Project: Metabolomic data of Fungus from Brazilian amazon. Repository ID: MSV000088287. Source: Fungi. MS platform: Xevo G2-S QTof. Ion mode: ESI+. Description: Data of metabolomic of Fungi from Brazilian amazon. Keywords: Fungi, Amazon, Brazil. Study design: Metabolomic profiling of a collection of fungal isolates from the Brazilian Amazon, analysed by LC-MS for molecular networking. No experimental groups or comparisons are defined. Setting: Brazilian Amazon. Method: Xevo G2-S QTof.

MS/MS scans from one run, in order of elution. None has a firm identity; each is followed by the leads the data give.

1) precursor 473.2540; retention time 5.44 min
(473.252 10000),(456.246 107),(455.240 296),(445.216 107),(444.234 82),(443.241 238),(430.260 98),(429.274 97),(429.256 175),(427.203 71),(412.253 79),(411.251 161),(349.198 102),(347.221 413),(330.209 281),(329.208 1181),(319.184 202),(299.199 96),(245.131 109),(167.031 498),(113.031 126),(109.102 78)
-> Tentative composition C25H38NaO7+. Confidence 0.58.
Peak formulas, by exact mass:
m/z 109.102 C8H13+
m/z 167.031 C6H8NaO4+
m/z 299.199 C18H28NaO2+
m/z 329.208 C19H30NaO3+
m/z 347.221 C21H31O4+
m/z 349.198 C18H30NaO5+
m/z 411.251 C24H36NaO4+ (CH2O3 lost)
m/z 443.241 C24H36NaO6+ (CH2O lost)
m/z 455.240 C25H36NaO6+ (H2O lost)
m/z 473.252 C25H38NaO7+ precursor

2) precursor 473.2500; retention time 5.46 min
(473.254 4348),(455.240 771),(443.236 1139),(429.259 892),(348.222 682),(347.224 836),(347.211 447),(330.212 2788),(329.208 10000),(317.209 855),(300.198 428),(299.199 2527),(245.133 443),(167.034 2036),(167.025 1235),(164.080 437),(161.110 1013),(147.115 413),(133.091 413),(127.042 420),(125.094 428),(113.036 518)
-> Tentative composition C25H38NaO7+.

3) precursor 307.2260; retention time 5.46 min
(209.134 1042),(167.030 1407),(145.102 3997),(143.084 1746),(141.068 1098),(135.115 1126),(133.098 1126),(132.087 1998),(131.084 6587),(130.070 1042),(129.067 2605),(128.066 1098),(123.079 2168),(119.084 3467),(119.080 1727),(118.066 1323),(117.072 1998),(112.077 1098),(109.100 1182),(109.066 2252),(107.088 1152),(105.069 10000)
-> Tentative composition C19H31O3+. Much of the strong signal is not assigned to this ion.

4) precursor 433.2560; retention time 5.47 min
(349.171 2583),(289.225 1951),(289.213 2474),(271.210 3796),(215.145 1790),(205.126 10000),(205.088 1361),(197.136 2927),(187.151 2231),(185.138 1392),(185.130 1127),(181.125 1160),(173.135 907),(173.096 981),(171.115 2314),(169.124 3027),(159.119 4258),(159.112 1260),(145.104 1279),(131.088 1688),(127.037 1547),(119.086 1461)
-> Ion formula C25H37O6+; adduct and structure open. This scan alone may not settle the call. Much of the strong signal is not assigned to this ion.

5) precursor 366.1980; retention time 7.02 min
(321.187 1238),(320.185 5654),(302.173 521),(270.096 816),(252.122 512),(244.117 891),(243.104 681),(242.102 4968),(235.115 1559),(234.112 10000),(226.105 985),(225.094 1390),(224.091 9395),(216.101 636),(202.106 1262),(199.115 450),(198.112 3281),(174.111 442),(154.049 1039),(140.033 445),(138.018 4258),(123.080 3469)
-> Likely calcium adduct ion: CaC15H36NO4S+. Confidence 0.51.

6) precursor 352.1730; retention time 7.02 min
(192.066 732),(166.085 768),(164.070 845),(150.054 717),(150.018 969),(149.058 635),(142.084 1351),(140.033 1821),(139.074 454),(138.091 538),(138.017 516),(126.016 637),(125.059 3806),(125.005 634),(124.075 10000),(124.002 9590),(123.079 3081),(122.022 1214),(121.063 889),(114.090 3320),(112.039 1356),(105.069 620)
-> Likely formula C18H25NO6 ([M+H]+, ion C18H26NO6+). This scan alone may not settle the call. Confidence 0.91.
Chance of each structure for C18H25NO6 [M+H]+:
0.44 Demethyl-harzianic acid, CCCC=CC=CC(O)=C1C(=O)NC(CC(O)(C(=O)O)C(C)C)C1=O
0.56 not listed
Peak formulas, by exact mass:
m/z 112.039 C5H6NO2+
m/z 123.079 C8H11O+
m/z 124.075 C7H10NO+
m/z 125.059 C7H9O2+
m/z 138.091 C8H12NO+
m/z 150.018 C7H4NO3+
m/z 150.054 C8H8NO2+
m/z 164.070 C9H10NO2+
m/z 192.066 C10H10NO3+

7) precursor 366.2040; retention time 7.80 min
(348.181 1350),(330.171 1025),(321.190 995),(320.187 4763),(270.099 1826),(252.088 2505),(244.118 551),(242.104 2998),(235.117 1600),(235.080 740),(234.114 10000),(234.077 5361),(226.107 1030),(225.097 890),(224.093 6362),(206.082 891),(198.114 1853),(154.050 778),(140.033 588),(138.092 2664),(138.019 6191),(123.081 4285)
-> Likely calcium adduct ion: CaC15H36NO4S+. Confidence 0.51.
